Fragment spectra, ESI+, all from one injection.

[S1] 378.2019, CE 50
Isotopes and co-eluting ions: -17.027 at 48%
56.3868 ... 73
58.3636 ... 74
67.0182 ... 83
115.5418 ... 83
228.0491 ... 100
Best ion formula, uncertain: C19H28N3O5+. Another ion of the same compound would help confirm this. Some main peaks are unassigned, so the spectrum may be mixed. Elutes at 0.9 min.

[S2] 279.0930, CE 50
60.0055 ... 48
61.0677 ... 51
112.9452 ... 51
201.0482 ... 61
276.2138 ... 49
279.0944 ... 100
Best ion formula, uncertain: C18H16OP+. Some main peaks are unassigned, so the spectrum may be mixed. The spectrum may be mixed. Elutes at 1.2 min.

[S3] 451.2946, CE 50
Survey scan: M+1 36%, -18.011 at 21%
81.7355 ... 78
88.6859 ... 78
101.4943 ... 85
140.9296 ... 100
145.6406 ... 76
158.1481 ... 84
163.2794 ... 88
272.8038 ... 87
Best ion formula, uncertain: C28H39N2O3+. Some main peaks are unassigned, so the spectrum may be mixed. Elutes at 3.1 min.

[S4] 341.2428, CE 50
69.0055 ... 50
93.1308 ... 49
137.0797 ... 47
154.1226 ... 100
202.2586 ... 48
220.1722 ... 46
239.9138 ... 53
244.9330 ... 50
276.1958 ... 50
Best ion formula, uncertain: C18H33N2O4+. Some main peaks are unassigned, so the spectrum may be mixed. The spectrum may be mixed. Elutes at 5.1 min.

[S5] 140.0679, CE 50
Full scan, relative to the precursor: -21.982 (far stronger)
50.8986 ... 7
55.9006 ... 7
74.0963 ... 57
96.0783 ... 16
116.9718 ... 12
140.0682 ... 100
Best ion formula, uncertain: C5H11NNaO2+. Elutes at 6.0 min.

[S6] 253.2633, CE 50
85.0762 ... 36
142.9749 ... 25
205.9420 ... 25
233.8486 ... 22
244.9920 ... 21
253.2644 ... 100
Best ion formula, uncertain: C16H33N2+. Elutes at 6.2 min.

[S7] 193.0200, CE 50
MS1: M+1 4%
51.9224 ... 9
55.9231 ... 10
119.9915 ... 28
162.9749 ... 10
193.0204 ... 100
Reads as inorganic or metal-containing ion. Elutes at 6.2 min.

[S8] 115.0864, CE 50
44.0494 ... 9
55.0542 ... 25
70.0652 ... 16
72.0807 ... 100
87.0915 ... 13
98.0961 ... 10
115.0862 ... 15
Likely formula C5H10N2O ([M+H]+, ion C5H11N2O+). The spectrum may be mixed. Elutes at 6.8 min.
Peak formulas, by exact mass: m/z 44.0494 C2H6N+ (loss of C3H5NO); m/z 55.0542 C4H7+ (loss of CH4N2O); m/z 70.0652 C4H8N+ (loss of CH3NO); m/z 72.0807 C4H10N+ (loss of HNCO); m/z 87.0915 C4H11N2+ (loss of CO); m/z 115.0862 precursor

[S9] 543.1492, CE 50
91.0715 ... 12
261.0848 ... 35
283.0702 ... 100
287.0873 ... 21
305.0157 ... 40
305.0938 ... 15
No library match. No formula scored well. The spectrum may be mixed. Elutes at 9.6 min.

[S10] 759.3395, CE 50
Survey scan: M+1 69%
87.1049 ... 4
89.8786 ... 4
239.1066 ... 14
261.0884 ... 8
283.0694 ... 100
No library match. No formula scored well. Elutes at 9.7 min.

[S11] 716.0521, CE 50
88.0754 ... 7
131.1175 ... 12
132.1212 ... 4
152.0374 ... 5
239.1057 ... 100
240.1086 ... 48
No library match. No formula scored well. Small ions: 131.1175 C6H15N2O+, 88.0754 C4H10NO+. Elutes at 9.7 min.

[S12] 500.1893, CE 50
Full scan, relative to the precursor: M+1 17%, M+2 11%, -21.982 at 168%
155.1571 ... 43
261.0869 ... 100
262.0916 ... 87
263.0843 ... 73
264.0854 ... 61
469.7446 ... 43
Best ion formula, uncertain: C16H36N4NaO8S2+. What was isolated is the M+1 isotope of that ion. Elutes at 9.8 min.

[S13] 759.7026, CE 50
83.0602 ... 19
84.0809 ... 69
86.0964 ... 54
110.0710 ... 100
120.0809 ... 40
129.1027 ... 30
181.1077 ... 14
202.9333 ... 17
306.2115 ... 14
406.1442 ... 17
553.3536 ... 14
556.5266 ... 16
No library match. No formula scored well. Small ions: 120.0809 C8H10N+, 110.0710 C5H8N3+, 86.0964 C5H12N+, 84.0809 C5H10N+, 83.0602 C4H7N2+. Often a marker: 120.0809 (phenylalanine immonium), 110.0710 (histidine immonium), 86.0964 (leucine or isoleucine immonium); isomers are possible. Elutes at 14.2 min.

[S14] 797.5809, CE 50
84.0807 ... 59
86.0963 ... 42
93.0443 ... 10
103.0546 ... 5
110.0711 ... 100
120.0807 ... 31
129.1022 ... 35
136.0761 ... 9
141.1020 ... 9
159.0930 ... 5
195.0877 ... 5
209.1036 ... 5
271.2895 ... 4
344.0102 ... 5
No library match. No formula scored well. Small ions: 141.1020 C7H13N2O+, 129.1022 C6H13N2O+, 120.0807 C8H10N+, 110.0711 C5H8N3+, 93.0443 C5H5N2+, 86.0963 C5H12N+, 84.0807 C5H10N+. Often a marker: 120.0807 (phenylalanine immonium), 110.0711 (histidine immonium), 86.0963 (leucine or isoleucine immonium); isomers are possible. Elutes at 14.4 min.

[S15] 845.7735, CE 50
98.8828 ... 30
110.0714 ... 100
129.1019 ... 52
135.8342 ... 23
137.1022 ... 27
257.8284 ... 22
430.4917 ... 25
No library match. No formula scored well. Small ions: 129.1019 C6H13N2O+, 110.0714 C5H8N3+. Often a marker: 110.0714 (histidine immonium); isomers are possible. The spectrum may be mixed. Elutes at 14.5 min.

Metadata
Sample origin: Homo sapiens (uninfected)
Mass spectrometer: Thermo Orbitrap Exploris 240
This injection: dose: 41 µM; material: red blood cells; health: uninfected; time: 12 h; chromatography: HILIC; Atlantis Premier BEH Z-HILIC (100 x 2.1mm, 1.7um)
Data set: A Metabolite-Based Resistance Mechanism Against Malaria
